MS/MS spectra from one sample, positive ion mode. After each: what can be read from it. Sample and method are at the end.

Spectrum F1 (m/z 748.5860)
705.5234:50,650.5944:4,
607.5994:31,606.6378:6,
605.6396:8,184.0612:100 (C8H10NO4+)
Interpretation: Likely the lipid PC 33:0 (C41H82NO8P, [M+H]+). A better scan would help confirm this. Eluted at 1268 s.

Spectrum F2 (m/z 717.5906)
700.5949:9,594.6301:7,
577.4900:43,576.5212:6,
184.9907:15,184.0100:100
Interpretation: Tentative composition C40H82N2O6P+. A better scan would help confirm this. Eluted at 1174 s.

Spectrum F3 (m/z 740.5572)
740.5576:13 (precursor),681.4840:100 (C37H71NaO7P+ loss of C3H9N),
557.4912:23 (C35H66NaO3+),535.5095:52 (C35H67O3+),
146.9821:58 (C2H5NaO4P+)
Interpretation: Tentatively the lipid PC O-32:1 (C40H80NO7P, [M+Na]+). Eluted at 1197 s.

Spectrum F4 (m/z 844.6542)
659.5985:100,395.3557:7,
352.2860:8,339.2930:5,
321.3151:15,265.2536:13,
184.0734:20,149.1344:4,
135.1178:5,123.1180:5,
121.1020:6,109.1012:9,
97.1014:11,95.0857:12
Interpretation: Fragments with one fitting formula: 121.1020 C9H13+, 109.1012 C8H13+, 97.1014 C7H13+, 95.0857 C7H11+. Eluted at 1255 s.

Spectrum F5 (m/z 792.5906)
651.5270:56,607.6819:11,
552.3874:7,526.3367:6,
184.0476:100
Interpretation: Tentative composition C46H83NO7P+. Much of the strong signal is not assigned to this ion. Eluted at 1201 s.

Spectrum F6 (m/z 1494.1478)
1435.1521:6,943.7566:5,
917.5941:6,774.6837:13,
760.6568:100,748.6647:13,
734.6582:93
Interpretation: Tentative composition C80H164N2NaO16P2+. Another ion of the same compound would help confirm this. Much of the strong signal is not assigned to this ion. Eluted at 1226 s.

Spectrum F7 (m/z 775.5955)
775.5959:13 (precursor),716.5223:29 (C39H75NO8P+ loss of C3H9N),
592.5297:69 (C37H70NO4+),570.5477:43 (C35H72NO4+),
474.2974:5 (C24H45NO6P+),146.9819:100
Interpretation: Tentative composition C42H84N2O8P+. A better scan would help confirm this. Eluted at 1173 s.

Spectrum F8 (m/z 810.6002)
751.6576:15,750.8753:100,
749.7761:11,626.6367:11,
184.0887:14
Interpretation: Tentative composition C46H85NO8P+. A better scan would help confirm this. Much of the strong signal is not assigned to this ion. Eluted at 1248 s.

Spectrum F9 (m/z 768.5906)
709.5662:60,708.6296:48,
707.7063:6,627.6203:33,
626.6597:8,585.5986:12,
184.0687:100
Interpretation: Tentative composition C44H83NO7P+. Much of the strong signal is not assigned to this ion. Eluted at 1205 s.

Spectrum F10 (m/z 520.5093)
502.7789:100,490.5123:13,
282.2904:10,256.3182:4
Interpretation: Reads as inorganic or metal-containing ion. Eluted at 1255 s.

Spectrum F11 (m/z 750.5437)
732.5440:17,626.6260:5,
392.3075:100,359.2451:31 (C22H33NO3+•),
185.0483:7,184.0491:24
Interpretation: Likely the lipid PE 38:4 (C43H78NO8P, [M+H-H2O]+). A better scan would help confirm this. Eluted at 1258 s.

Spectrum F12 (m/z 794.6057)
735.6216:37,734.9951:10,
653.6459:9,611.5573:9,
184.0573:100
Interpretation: Tentative composition C46H85NO7P+. A better scan would help confirm this. Eluted at 1222 s.

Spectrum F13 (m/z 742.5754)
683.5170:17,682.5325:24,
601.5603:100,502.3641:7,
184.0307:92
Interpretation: Tentative composition C42H81NO7P+. Eluted at 1212 s.

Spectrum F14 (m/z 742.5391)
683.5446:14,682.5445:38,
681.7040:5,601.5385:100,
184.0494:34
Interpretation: Tentative composition C41H77NO8P+. A better scan would help confirm this. Eluted at 1204 s.

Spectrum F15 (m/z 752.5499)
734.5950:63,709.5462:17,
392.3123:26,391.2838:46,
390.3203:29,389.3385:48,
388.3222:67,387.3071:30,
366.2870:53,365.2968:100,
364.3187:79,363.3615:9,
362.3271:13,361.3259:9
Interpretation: Tentative composition C43H77NO7P+. The selected precursor is its M+2 isotope peak. Eluted at 1224 s.

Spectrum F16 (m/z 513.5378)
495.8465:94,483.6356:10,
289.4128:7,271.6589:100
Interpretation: Reads as inorganic or metal-containing ion. A better scan would help confirm this. Eluted at 1188 s.

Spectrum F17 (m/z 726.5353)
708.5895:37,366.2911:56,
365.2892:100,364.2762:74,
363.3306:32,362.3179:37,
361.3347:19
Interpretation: Tentative composition C41H75NO7P+. The selected precursor is its M+2 isotope peak. Eluted at 1219 s.

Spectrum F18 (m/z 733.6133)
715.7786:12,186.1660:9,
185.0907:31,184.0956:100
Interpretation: Tentative composition C41H84N2O6P+. The selected precursor is its M+2 isotope peak. Eluted at 1233 s.

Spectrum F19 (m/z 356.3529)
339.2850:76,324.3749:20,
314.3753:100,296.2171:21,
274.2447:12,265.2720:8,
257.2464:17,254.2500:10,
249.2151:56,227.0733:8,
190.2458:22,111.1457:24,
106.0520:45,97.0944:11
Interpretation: Tentative composition C22H46NO2+. Much of the strong signal is not assigned to this ion. Eluted at 1215 s.

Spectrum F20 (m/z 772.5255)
729.4844:18 (C41H71NaO7P+ loss of C2H5N),631.5076:17,
609.5255:4 (C41H69O3+),489.2384:9 (C25H39NaO6P+),
279.2689:8 (C19H35O+),184.0737:100,
164.0087:26 (C2H8NNaO4P+),145.9981:5 (C2H6NNaO3P+),
120.9664:25
Interpretation: Tentative composition C43H76NNaO7P+. Class: Glycerophospholipids. Eluted at 1227 s.

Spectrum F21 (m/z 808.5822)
808.5839:10 (precursor),749.5101:25 (C41H75NaO8P+ loss of C3H9N),
625.5177:77,603.5358:43 (C39H71O4+),
467.2541:7 (C23H41NaO6P+),265.2531:5 (C18H33O+),
184.0736:5,146.9821:100 (C2H5NaO4P+)
Interpretation: Ion formula C44H84NNaO8P+; adduct and structure open. Class: Glycerophospholipids. Eluted at 1252 s.

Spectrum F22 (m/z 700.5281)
682.5820:14,390.3570:100 (C22H48NO4+),
362.3179:6,311.3117:22
Interpretation: Tentatively the lipid PE 34:1 (C39H76NO8P, [M+H-H2O]+). Eluted at 1225 s.

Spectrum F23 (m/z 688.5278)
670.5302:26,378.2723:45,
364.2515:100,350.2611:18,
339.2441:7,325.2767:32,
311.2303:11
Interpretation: Tentative composition C38H75NO7P+. A better scan would help confirm this. Eluted at 1271 s.

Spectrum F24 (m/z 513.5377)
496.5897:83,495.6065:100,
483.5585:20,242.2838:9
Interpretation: Reads as inorganic or metal-containing ion. Eluted at 1198 s.

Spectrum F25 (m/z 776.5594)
758.5986:19,718.3904:15,
413.3423:60 (C28H45O2+),364.3008:100 (C26H38N+),
266.3298:7,185.0573:6 (C5H14O5P+),
184.0634:37
Interpretation: Tentative composition C45H79NO7P+. Eluted at 1260 s.

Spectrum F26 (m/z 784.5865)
725.5229:13,724.5445:33,
723.6841:6,600.5519:5 (C43H70N+),
184.0164:100 (C7H7NO3P+)
Interpretation: Tentatively the lipid PC 36:3 (C44H82NO8P, [M+H]+). A better scan would help confirm this. Eluted at 1216 s.

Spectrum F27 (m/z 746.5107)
746.5094:9 (precursor),703.4687:82 (C39H69NaO7P+ loss of C2H5N),
623.5029:7,605.4918:60,
583.5101:13 (C39H67O3+),463.2228:30 (C23H37NaO6P+),
417.2381:7 (C19H39NaO6P+),279.2688:22 (C19H35O+),
185.0774:11,184.0737:100,
164.0087:66 (C2H8NNaO4P+),145.9981:12 (C2H6NNaO3P+),
120.9664:42,95.0857:6 (C7H11+)
Interpretation: Tentative composition C41H74NNaO7P+. Class: Glycerophospholipids. A better scan would help confirm this. Eluted at 1218 s.

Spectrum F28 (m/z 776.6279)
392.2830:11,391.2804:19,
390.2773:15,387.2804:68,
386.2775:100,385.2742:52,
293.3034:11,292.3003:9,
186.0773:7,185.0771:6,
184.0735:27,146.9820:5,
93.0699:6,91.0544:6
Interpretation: Fragments with one fitting formula: 93.0699 C7H9+, 91.0544 C7H7+. Eluted at 1202 s.

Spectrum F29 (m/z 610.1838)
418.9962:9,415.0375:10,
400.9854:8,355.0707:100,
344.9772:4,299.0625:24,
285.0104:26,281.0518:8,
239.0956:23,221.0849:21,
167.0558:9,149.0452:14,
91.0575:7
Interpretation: Reads as siloxane background ion. Eluted at 1246 s.

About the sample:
Source: Homo sapiens
Instrument: LTQ Orbitrap Velos
Run details: treatment: empty vector control (PLVX); material: cells; strain: HEK293T; time: 48 h
Project: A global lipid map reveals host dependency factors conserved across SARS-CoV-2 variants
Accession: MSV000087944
